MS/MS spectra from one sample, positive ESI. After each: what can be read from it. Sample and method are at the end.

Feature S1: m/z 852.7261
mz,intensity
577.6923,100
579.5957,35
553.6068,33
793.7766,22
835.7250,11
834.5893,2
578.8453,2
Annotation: Best ion formula, uncertain: C51H98NO8+. A better scan would help confirm this. tR 67.0 min.

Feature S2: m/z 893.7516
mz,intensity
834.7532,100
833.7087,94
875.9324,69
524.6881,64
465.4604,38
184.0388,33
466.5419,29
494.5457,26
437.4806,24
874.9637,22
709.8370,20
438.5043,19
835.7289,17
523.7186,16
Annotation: Best ion formula, uncertain: C53H101N2O8+. This ion alone may not settle the call. tR 67.0 min.

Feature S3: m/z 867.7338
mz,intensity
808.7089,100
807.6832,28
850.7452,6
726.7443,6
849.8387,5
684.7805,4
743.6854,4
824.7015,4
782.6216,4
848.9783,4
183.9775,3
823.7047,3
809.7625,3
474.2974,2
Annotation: The ion is C51H99N2O8+. This ion alone may not settle the call. tR 67.0 min.

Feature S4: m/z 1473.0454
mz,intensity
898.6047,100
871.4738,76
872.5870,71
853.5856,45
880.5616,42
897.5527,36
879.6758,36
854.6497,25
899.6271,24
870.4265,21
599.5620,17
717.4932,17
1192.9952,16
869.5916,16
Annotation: Best ion formula, uncertain: C81H152NO17P2+. Some main peaks are unassigned, so the spectrum may be mixed. tR 67.0 min.

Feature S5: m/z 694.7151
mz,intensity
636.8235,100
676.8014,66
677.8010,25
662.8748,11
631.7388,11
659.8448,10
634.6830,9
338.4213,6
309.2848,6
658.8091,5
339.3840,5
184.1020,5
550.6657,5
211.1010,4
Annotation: Likely inorganic or metal-containing ion. Confidence 0.65. tR 67.0 min.

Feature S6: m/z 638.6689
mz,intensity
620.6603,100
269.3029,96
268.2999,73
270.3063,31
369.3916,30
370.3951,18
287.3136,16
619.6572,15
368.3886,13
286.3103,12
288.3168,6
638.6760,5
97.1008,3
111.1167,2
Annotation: Best ion formula, uncertain: C42H86NO2+. What was isolated is the M+2 isotope of that ion. tR 67.0 min.

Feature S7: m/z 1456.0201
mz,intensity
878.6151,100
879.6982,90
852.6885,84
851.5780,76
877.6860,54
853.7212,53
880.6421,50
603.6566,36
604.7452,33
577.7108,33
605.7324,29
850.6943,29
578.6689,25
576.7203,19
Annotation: Best ion formula, uncertain: C81H149O17P2+. This ion alone may not settle the call. Some main peaks are unassigned, so the spectrum may be mixed. tR 67.1 min.

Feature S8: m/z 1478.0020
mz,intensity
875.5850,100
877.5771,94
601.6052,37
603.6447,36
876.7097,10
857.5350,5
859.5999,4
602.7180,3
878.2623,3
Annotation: Best ion formula, uncertain: C81H148NaO17P2+. A better scan would help confirm this. Some main peaks are unassigned, so the spectrum may be mixed. tR 67.2 min.

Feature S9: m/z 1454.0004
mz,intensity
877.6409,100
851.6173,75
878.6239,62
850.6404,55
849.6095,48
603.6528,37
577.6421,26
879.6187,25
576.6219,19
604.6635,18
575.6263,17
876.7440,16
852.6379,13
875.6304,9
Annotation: Best ion formula, uncertain: C79H146NaO17P2+. What was isolated is the M+2 isotope of that ion. tR 67.2 min.

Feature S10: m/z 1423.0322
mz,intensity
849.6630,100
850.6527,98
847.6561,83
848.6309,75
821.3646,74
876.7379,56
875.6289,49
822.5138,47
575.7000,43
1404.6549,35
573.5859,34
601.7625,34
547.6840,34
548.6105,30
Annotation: Best ion formula, uncertain: C77H150NO17P2+. Some main peaks are unassigned, so the spectrum may be mixed. tR 67.3 min.

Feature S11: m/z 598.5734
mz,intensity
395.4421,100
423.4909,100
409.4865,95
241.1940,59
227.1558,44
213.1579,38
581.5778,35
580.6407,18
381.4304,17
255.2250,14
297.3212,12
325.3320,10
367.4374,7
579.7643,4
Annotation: Best ion formula, uncertain: C37H76NO4+. tR 67.3 min.

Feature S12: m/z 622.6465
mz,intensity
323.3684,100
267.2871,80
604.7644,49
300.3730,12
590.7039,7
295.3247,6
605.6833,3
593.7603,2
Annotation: Best ion formula, uncertain: C41H84NO2+. A better scan would help confirm this. tR 67.4 min.

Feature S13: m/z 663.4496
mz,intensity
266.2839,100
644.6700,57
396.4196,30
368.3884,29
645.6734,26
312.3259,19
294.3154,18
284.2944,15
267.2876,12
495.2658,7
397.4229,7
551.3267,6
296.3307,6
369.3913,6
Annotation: The ion is C42H64O4P+. A better scan would help confirm this. tR 67.4 min.

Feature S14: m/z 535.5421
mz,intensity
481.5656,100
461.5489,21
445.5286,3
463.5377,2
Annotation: Likely inorganic or metal-containing ion. A better scan would help confirm this. Confidence 0.78. tR 67.4 min.

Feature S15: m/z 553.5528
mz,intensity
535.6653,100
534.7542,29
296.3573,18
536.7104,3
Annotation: Likely inorganic or metal-containing ion. Confidence 0.65. tR 67.5 min.

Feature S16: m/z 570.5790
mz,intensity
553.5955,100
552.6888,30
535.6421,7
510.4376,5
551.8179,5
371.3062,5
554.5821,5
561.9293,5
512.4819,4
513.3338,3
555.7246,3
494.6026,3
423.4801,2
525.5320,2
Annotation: Best ion formula, uncertain: C36H76NO3+. A better scan would help confirm this. tR 67.5 min.

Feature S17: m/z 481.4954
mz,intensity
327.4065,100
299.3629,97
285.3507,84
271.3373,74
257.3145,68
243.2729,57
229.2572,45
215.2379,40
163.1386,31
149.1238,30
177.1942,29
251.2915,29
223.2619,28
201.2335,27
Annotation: Best ion formula, uncertain: C32H65O2+. A better scan would help confirm this. Some main peaks are unassigned, so the spectrum may be mixed. tR 67.5 min.

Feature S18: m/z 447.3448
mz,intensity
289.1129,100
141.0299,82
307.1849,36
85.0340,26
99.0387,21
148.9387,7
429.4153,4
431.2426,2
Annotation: Best ion formula, uncertain: C28H47O4+. A better scan would help confirm this. Some main peaks are unassigned, so the spectrum may be mixed. tR 67.6 min.

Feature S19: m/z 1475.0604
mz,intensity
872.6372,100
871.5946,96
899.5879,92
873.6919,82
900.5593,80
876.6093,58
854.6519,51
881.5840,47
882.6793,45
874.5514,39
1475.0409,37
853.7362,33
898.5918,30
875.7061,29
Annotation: Best ion formula, uncertain: C81H154NO17P2+. Some main peaks are unassigned, so the spectrum may be mixed. tR 67.7 min.

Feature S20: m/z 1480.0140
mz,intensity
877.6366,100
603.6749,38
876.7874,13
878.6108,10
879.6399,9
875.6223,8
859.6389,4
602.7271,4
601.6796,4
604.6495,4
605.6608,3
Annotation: Best ion formula, uncertain: C81H150NaO17P2+. A better scan would help confirm this. Some main peaks are unassigned, so the spectrum may be mixed. tR 67.8 min.

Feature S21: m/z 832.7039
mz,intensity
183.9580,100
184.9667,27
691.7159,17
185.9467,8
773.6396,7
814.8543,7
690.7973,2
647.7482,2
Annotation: Best ion formula, uncertain: C48H97NO7P+. What was isolated is the M+2 isotope of that ion. tR 67.9 min.

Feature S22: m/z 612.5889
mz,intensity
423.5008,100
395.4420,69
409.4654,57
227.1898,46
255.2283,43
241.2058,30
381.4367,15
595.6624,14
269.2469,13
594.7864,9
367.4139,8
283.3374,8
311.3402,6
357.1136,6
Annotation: Best ion formula, uncertain: C38H78NO4+. tR 67.9 min.

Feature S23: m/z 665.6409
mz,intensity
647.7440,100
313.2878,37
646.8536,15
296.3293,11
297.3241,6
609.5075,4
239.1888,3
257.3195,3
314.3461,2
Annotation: Best ion formula, uncertain: C43H85O4+. A better scan would help confirm this. Some main peaks are unassigned, so the spectrum may be mixed. tR 68.2 min.

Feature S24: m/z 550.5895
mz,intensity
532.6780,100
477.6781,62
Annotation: Best ion formula, uncertain: C37H76NO+. A better scan would help confirm this. tR 68.2 min.

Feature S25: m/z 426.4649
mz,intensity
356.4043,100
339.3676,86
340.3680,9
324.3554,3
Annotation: The ion is C28H60NO+. A better scan would help confirm this. tR 68.3 min.

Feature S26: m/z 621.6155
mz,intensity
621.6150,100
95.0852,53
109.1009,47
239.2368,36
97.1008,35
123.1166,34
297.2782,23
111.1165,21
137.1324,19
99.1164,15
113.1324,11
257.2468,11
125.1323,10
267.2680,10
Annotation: Formula candidates: C41H81O3+ (score 0.85, explains 100%). The first would be C41H80O3 as [M+H]+. Assuming C41H81O3+: assigned ions: 297.2782 C19H37O2+, 267.2680 C18H35O+, 257.2468 C16H33O2+, 239.2368 C16H31O+, 137.1324 C10H17+, 125.1323 C9H17+, 123.1166 C9H15+, 113.1324 C8H17+, 111.1165 C8H15+, 109.1009 C8H13+, 99.1164 C7H15+, 97.1008 C7H13+, 95.0852 C7H11+. tR 68.3 min.

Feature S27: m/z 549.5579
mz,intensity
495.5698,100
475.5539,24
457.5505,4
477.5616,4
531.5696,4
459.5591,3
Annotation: Best ion formula, uncertain: C37H73O2+. A better scan would help confirm this. Some main peaks are unassigned, so the spectrum may be mixed. tR 68.3 min.

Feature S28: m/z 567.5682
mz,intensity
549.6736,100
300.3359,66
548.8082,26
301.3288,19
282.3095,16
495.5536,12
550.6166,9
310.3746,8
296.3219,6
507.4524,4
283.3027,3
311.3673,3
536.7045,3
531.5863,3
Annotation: Best ion formula, uncertain: C37H75O3+. This ion alone may not settle the call. tR 68.3 min.

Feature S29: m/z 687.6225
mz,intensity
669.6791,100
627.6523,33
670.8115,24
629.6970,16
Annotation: Likely inorganic or metal-containing ion. Confidence 0.65. tR 68.3 min.

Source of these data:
Organism: Homo sapiens
Mass spectrometer: LTQ Orbitrap Velos
Preparation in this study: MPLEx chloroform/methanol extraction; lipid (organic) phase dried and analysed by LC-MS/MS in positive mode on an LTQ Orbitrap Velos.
Treatment: MERS-CoV delta35 mutant infection
Time: 7 hours
Material: Calu-3 2B4 cells
Method: lipidomics, positive mode
Title: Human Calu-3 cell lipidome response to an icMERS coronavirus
